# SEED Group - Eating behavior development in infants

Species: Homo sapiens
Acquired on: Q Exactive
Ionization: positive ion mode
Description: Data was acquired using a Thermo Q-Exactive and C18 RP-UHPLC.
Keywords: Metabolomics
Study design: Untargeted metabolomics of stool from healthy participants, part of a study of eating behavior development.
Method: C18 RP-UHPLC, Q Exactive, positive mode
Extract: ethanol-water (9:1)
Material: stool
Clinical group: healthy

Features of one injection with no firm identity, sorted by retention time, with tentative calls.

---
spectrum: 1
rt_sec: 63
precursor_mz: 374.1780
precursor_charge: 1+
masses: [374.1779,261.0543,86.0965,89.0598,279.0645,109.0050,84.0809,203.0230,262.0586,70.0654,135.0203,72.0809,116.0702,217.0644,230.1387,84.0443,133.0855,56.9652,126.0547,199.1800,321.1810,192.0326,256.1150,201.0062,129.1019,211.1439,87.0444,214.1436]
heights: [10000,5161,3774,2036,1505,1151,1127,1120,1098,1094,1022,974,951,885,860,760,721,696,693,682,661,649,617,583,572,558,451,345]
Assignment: Fragments with one fitting formula: 89.0598 C4H9O2+, 86.0965 C5H12N+, 84.0809 C5H10N+. Formula: undetermined. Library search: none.

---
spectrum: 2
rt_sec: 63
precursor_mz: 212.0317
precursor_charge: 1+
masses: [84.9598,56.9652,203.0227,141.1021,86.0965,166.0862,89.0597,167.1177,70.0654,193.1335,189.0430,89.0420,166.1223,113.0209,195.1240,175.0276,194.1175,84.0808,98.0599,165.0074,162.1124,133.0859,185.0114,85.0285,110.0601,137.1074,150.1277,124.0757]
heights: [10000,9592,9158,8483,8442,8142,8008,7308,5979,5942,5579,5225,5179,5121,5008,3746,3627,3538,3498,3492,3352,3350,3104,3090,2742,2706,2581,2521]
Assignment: The ion is C10H7NNaO3+. Another ion of the same compound would help confirm this. Much of the strong signal is not assigned to this ion.

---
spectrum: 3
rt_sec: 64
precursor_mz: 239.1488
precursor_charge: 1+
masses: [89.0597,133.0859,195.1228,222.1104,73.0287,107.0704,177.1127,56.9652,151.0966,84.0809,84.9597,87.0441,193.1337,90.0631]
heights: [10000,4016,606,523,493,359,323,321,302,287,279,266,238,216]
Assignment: Peaks explained: 195.1228 C8H19O5+, 89.0597 C4H9O2+, 73.0287 C3H5O2+. [M+H]+ of C10H22O6; probably pentaethylene glycol, OCCOCCOCCOCCOCCO or a near isomer.
Structure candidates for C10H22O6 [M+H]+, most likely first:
  pentaethylene glycol, OCCOCCOCCOCCOCCO: 44%
  something else: 56%

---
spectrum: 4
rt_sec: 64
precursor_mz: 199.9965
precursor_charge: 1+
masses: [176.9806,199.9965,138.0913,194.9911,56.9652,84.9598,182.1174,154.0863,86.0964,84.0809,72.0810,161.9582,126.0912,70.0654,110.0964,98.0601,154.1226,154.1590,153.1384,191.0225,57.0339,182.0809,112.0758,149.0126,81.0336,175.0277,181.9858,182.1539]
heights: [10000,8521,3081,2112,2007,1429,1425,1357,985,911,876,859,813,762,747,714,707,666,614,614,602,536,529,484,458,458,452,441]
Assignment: Likely iron adduct ion: FeC2H9N4O2Na+.

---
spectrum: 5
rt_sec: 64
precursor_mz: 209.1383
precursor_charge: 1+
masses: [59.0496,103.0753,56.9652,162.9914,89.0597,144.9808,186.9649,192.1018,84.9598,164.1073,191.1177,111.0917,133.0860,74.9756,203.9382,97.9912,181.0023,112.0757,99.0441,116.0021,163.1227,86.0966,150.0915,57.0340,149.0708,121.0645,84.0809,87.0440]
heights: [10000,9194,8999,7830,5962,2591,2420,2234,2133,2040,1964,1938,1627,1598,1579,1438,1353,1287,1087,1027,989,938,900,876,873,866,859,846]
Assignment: Assigned ions: 103.0753 C5H11O2+, 59.0496 C3H7O+. Likely formula C9H20O5 ([M+H]+, ion C9H21O5+).

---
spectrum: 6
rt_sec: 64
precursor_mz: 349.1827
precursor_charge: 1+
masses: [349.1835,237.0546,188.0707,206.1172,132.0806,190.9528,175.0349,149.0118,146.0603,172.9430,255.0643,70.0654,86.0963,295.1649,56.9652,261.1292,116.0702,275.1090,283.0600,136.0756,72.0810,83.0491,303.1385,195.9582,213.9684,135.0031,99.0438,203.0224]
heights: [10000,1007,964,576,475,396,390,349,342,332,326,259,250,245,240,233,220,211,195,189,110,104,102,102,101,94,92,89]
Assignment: Fragments with one fitting formula: 132.0806 C9H10N+, 86.0963 C5H12N+, 70.0654 C4H8N+. Formula: undetermined. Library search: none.

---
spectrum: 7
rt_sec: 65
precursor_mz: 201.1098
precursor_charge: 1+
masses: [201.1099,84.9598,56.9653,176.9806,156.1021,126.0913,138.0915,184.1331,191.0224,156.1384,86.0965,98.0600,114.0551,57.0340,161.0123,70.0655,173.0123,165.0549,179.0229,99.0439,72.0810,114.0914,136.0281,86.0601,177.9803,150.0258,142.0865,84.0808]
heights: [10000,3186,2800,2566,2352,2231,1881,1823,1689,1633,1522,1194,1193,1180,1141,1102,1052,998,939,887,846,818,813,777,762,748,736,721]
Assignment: Fragments with one fitting formula: 156.1021 C8H14NO2+, 126.0913 C7H12NO+, 70.0655 C4H8N+. Formula: undetermined. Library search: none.

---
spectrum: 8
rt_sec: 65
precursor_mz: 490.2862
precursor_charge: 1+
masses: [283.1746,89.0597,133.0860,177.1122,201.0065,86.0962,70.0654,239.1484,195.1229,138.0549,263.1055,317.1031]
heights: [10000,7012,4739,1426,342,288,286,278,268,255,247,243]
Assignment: Fragments with one fitting formula: 89.0597 C4H9O2+. Tentative formulas, best first: C20H44NO12+ 0.09. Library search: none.

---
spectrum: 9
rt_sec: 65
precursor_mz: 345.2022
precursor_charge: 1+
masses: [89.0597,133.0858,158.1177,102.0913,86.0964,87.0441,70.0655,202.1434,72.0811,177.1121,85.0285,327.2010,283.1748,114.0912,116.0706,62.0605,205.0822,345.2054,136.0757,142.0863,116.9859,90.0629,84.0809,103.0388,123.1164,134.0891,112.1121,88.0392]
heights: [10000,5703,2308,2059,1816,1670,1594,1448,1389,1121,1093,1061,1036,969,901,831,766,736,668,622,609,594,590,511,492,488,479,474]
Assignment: Fragments with one fitting formula: 158.1177 C8H16NO2+, 89.0597 C4H9O2+, 86.0964 C5H12N+. Tentative formulas, best first: C16H29N2O6+ 0.33. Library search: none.

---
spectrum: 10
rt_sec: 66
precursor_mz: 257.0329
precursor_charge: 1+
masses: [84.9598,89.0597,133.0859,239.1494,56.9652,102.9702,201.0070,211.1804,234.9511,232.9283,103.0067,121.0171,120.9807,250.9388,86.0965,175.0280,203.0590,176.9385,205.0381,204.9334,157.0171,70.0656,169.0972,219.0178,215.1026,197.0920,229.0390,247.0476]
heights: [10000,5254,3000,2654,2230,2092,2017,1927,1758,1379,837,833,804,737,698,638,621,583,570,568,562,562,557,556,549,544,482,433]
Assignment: Likely calcium adduct ion: CaC9H13O6+.

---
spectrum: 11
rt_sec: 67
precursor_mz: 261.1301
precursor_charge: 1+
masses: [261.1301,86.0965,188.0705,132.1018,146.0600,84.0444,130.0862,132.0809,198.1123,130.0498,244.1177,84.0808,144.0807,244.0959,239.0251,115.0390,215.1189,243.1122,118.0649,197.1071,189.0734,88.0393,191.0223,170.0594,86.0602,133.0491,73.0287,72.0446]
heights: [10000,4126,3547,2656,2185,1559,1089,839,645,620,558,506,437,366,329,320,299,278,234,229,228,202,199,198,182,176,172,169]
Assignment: Fragments with one fitting formula: 118.0649 C8H8N+. Formula: undetermined. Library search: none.

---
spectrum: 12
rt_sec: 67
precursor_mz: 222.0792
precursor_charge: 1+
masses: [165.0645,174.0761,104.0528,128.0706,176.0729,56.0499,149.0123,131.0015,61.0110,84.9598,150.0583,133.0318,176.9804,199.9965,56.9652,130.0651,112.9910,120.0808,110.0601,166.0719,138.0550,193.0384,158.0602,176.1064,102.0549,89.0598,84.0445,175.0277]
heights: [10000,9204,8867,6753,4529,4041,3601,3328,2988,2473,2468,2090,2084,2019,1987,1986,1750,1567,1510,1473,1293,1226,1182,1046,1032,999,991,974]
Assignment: Losses from the precursor: CH2O2 to 176.0729, CH4S to 174.0761. Fragments: 174.0761 C7H12NO4+, 104.0528 C4H10NS+. Likely formula C8H15NO4S ([M+H]+, ion C8H16NO4S+).

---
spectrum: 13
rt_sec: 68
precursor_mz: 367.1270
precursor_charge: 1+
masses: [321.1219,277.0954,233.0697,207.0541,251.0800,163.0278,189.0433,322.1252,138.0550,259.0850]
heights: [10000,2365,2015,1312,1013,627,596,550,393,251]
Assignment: Losses from the precursor: CH2O2 to 321.1219. Best ion formula, uncertain: C18H20N2NaO5+. Another ion of the same compound would help confirm this.

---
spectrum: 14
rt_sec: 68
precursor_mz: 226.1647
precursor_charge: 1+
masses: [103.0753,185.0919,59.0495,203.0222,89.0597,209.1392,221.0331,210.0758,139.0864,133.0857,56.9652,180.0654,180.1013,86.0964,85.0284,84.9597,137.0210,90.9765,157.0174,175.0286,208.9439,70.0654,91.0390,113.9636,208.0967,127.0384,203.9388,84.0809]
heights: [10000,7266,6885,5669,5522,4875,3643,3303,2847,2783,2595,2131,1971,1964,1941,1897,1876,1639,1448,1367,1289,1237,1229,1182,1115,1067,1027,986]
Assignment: Losses from the precursor: NH3 to 209.1392. Fragment formulas: 103.0753 C5H11O2+, 59.0495 C3H7O+. Likely COCCOCCOCCOCCO (C9H20O5, [M+NH4]+).

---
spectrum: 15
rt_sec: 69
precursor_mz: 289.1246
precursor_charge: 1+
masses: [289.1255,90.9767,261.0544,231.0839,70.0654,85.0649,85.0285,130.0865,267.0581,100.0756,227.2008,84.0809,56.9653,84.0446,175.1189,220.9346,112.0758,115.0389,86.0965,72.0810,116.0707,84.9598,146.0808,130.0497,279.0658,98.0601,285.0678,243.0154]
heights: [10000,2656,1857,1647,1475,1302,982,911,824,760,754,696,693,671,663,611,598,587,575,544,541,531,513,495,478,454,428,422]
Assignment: Fragments with one fitting formula: 85.0649 C5H9O+, 85.0285 C4H5O2+, 70.0654 C4H8N+. Formula: undetermined. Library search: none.

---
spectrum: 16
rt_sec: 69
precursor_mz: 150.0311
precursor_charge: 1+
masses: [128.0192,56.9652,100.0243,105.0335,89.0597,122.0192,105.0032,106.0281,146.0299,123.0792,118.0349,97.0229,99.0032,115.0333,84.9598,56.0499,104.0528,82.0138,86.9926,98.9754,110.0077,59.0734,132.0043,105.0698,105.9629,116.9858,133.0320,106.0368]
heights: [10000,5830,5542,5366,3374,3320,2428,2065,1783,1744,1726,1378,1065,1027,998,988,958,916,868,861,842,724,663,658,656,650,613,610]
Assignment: Fragments with one fitting formula: 89.0597 C4H9O2+, 56.0499 C3H6N+. Formula: undetermined. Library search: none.

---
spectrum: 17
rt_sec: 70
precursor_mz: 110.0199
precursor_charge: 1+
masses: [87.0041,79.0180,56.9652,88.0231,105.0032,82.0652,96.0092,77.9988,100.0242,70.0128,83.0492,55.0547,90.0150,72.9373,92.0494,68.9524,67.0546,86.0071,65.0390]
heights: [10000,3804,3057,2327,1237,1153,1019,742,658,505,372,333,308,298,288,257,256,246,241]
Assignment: Likely magnesium adduct ion: MgC2H4N3O+. A better scan would help confirm this.

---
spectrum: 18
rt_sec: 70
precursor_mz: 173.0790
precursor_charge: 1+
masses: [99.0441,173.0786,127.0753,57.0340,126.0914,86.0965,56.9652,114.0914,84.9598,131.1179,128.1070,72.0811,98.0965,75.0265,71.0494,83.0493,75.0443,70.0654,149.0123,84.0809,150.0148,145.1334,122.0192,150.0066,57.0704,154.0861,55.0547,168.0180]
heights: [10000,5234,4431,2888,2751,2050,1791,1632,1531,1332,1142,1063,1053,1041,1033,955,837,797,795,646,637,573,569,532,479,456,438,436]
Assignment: Fragments with one fitting formula: 83.0493 C5H7O+, 75.0443 C3H7O2+, 70.0654 C4H8N+. Formula: undetermined. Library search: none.

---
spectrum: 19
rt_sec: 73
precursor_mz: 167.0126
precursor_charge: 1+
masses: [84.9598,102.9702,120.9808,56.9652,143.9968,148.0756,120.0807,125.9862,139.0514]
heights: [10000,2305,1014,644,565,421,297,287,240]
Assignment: Likely inorganic or metal-containing ion.
